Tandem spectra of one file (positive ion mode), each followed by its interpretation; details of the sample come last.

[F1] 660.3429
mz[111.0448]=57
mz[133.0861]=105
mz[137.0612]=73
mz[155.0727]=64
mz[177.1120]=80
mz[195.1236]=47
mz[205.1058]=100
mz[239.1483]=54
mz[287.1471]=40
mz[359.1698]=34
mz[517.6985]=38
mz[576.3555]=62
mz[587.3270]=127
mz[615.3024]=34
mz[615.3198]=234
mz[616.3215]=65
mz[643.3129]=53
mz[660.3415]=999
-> Precursor loses CH3NO to 615.3198. Formula candidates: C28H54NO16+ 0.52; C41H46N3O5+ 0.10. The first would be C28H50O16 as [M+NH4]+. Under C28H54NO16+: main product ions: 643.3129 C28H51O16+, 615.3198 C27H51O15+, 587.3270 C26H51O14+, 576.3555 C25H54NO13+, 359.1698 C17H27O8+, 287.1471 C14H23O6+, 239.1483 C10H23O6+, 205.1058 C9H17O5+, 195.1236 C8H19O5+, 177.1120 C8H17O4+, 137.0612 C8H9O2+, 133.0861 C6H13O3+, 111.0448 C6H7O2+. Eluted at 351 s. Collision energy 15.

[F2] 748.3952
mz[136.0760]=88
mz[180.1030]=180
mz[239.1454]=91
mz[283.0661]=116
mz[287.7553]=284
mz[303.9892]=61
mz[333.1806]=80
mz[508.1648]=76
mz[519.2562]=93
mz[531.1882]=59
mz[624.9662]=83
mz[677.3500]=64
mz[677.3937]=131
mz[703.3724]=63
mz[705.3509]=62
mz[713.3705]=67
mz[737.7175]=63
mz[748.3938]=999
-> Precursor loses CH3NO to 703.3724. Eluted at 369 s. Collision energy 15.

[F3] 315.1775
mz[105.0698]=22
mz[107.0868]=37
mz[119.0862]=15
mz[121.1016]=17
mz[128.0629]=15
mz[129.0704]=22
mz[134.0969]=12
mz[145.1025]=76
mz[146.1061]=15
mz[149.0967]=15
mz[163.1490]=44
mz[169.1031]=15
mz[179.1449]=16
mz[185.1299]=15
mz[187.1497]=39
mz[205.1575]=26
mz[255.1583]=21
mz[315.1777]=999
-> Precursor loses C2H4O2 to 255.1583. By mass alone: 163.1490 C12H19+, 145.1025 C11H13+, 134.0969 C9H12N+, 129.0704 C10H9+, 121.1016 C9H13+, 119.0862 C9H11+, 107.0868 C8H11+, 105.0698 C8H9+. Eluted at 376 s. Collision energy 15.

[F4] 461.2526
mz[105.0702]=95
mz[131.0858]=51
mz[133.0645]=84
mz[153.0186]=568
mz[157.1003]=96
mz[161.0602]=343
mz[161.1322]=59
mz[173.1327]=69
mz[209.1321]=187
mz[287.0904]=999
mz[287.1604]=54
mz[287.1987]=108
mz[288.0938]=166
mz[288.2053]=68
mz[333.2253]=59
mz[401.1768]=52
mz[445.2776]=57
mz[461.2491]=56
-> By mass alone: 173.1327 C13H17+, 131.0858 C10H11+, 105.0702 C8H9+. Eluted at 390 s. Collision energy 15.

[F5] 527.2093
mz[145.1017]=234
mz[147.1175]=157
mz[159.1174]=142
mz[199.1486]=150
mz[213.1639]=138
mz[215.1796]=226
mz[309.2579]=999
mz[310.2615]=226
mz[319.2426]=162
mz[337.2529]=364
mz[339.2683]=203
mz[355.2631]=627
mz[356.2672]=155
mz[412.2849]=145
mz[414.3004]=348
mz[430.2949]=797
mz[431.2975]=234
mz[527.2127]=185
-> By mass alone: 159.1174 C12H15+, 147.1175 C11H15+, 145.1017 C11H13+. Eluted at 402 s. Collision energy 15.

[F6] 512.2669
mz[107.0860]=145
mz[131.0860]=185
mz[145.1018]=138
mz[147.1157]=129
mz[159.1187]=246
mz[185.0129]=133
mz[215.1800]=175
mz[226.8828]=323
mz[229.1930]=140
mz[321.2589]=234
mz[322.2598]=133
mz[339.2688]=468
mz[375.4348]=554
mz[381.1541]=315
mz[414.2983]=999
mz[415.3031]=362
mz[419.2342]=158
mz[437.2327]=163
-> Ion formula probably C26H42NO7S+. Eluted at 403 s. Collision energy 15.

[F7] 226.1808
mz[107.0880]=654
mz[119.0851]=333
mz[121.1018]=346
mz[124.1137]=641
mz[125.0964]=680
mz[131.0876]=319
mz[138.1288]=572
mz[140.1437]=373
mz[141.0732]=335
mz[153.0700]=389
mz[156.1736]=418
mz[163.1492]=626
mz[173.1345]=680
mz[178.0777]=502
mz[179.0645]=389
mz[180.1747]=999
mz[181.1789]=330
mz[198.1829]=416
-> Ion formula probably C13H24NO2+. Much of the strong signal is not assigned to this ion. Eluted at 406 s. Collision energy 15.

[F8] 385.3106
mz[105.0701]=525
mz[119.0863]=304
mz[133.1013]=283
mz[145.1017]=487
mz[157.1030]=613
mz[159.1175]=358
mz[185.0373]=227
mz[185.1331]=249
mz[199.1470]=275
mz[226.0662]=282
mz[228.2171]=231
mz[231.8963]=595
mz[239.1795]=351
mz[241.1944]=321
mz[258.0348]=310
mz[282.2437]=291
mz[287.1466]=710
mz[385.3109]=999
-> Ion formula probably C26H41O2+. Eluted at 409 s. Collision energy 15.

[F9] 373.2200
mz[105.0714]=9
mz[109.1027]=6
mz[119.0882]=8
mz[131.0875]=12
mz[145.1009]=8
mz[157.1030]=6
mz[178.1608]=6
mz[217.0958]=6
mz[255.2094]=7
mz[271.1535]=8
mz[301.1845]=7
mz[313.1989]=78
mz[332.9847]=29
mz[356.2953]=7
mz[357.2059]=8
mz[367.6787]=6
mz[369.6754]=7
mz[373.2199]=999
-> Precursor loses C2H4O2 to 313.1989. Eluted at 415 s. Collision energy 15.

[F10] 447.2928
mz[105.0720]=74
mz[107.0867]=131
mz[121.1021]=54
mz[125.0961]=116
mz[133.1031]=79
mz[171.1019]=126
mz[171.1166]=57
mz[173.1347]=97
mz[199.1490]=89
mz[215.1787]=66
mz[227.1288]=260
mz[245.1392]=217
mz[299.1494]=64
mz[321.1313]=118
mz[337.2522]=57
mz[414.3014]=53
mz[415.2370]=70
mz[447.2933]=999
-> Ion formula probably C26H40NO5+. The selected precursor is its M+1 isotope peak. (p = 0.67). Eluted at 416 s. Collision energy 15.

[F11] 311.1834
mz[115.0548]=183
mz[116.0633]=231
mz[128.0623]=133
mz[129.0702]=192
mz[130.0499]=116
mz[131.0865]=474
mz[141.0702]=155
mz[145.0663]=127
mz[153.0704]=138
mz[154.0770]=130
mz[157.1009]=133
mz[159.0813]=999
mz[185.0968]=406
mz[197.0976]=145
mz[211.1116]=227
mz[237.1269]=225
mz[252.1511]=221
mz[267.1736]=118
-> By mass alone: 141.0702 C11H9+, 131.0865 C10H11+, 129.0702 C10H9+, 115.0548 C9H7+. Eluted at 426 s. Collision energy 15.

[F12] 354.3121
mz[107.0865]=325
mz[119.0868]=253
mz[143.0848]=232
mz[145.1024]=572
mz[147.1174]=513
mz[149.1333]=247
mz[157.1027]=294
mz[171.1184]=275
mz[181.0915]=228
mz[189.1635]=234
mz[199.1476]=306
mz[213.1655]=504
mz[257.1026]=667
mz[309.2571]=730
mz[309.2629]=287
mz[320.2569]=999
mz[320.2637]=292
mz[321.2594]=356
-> By mass alone: 149.1333 C11H17+, 147.1174 C11H15+, 145.1024 C11H13+, 119.0868 C9H11+, 107.0865 C8H11+. Eluted at 427 s. Collision energy 15.

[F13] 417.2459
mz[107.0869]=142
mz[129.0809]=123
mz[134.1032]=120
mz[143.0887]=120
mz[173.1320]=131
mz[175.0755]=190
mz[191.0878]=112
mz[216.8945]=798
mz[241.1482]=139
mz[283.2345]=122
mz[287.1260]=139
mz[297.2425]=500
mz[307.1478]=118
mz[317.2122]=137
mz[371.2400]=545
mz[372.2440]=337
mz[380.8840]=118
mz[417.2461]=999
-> Precursor loses CH2O2 to 371.2400. By mass alone: 107.0869 C8H11+. Eluted at 431 s. Collision energy 15.

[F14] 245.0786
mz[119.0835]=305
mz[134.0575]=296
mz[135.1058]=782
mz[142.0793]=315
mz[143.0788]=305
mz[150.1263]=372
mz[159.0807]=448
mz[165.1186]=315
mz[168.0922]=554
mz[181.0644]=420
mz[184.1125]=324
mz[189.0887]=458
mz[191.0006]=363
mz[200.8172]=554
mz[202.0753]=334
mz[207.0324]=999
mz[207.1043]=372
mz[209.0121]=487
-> Unassigned. Eluted at 439 s. Collision energy 15.

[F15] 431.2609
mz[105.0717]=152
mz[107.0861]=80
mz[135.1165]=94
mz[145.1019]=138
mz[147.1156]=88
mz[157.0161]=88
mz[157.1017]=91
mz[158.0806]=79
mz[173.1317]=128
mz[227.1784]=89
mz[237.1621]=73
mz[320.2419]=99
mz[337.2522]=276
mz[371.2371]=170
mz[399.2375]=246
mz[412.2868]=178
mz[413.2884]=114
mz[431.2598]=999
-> Precursor loses CH4O to 399.2375. By mass alone: 157.1017 C12H13+, 145.1019 C11H13+, 107.0861 C8H11+. Eluted at 440 s. Collision energy 15.

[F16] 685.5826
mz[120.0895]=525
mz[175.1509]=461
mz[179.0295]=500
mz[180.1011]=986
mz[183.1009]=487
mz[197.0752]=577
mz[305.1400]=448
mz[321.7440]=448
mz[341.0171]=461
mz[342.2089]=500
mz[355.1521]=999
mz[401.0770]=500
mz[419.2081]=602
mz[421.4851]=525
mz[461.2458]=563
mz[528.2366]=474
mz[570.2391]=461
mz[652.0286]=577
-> Ion formula probably C38H77N4O6+. This ion alone may not settle the call. Eluted at 445 s. Collision energy 15.

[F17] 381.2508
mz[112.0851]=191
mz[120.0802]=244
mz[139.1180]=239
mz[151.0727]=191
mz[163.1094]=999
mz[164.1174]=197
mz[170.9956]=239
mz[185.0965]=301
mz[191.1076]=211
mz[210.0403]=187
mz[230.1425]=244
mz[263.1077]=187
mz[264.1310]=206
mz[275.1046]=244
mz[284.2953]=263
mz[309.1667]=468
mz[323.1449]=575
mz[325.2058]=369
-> Ion formula probably C19H38KN2O3+. This ion alone may not settle the call. Much of the strong signal is not assigned to this ion. Eluted at 445 s. Collision energy 15.

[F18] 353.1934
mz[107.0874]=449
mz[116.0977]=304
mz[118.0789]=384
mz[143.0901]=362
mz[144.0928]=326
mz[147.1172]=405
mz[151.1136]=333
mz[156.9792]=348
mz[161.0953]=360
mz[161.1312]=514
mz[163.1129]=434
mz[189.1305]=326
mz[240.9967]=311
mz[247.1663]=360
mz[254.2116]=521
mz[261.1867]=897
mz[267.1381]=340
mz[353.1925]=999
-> By mass alone: 163.1129 C11H15O+, 147.1172 C11H15+. Eluted at 451 s. Collision energy 15.

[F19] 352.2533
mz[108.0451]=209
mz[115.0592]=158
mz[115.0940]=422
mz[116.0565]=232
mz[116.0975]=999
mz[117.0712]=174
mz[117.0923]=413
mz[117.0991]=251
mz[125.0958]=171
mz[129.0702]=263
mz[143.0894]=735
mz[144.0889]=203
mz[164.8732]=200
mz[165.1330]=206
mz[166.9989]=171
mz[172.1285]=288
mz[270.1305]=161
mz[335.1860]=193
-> By mass alone: 129.0702 C10H9+, 117.0923 C6H13O2+, 117.0712 C9H9+. Eluted at 456 s. Collision energy 15.

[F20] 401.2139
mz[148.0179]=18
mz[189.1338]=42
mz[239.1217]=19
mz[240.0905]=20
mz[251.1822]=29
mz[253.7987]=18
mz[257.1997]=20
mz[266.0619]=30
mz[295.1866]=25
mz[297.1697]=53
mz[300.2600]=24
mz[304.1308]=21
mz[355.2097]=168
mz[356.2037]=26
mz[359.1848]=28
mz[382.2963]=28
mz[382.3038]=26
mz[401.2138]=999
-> Precursor loses CH2O2 to 355.2097. Eluted at 457 s. Collision energy 15.

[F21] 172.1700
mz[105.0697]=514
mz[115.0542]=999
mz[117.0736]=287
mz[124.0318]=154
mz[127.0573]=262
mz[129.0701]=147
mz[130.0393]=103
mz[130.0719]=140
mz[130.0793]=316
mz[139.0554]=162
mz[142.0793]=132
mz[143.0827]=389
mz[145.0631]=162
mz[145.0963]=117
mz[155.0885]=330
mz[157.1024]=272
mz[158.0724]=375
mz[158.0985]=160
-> Unknown. Eluted at 457 s. Collision energy 15.

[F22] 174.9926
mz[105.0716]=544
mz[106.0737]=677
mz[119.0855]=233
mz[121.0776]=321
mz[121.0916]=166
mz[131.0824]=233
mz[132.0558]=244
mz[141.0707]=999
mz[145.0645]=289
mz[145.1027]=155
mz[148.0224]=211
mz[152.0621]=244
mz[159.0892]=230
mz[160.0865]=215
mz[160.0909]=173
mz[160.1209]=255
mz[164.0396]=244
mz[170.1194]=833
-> Not annotated. Eluted at 460 s. Collision energy 15.

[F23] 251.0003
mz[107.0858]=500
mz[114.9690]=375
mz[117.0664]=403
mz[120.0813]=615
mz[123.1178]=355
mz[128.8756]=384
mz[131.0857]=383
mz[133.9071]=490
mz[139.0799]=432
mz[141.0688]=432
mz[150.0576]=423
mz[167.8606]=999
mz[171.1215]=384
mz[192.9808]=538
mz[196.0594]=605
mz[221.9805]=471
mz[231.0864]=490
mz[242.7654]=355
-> No annotation. Eluted at 461 s. Collision energy 15.

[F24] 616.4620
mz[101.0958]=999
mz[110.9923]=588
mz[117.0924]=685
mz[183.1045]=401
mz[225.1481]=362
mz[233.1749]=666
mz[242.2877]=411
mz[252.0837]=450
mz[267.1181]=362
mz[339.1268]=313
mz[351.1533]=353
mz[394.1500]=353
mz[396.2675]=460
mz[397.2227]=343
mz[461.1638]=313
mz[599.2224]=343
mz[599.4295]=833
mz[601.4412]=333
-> Ion formula probably C30H66NO11+. This spectrum alone may not be enough to confirm it. Eluted at 466 s. Collision energy 15.

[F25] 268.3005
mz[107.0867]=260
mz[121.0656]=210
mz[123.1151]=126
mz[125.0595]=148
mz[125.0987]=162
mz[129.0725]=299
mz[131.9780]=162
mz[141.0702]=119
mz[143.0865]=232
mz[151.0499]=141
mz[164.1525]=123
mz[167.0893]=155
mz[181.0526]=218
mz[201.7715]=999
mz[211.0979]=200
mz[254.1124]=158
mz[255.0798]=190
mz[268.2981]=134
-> Not annotated. The spectrum may be mixed. Eluted at 469 s. Collision energy 15.

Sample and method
Instrument: Waters SYNAPT G2-S
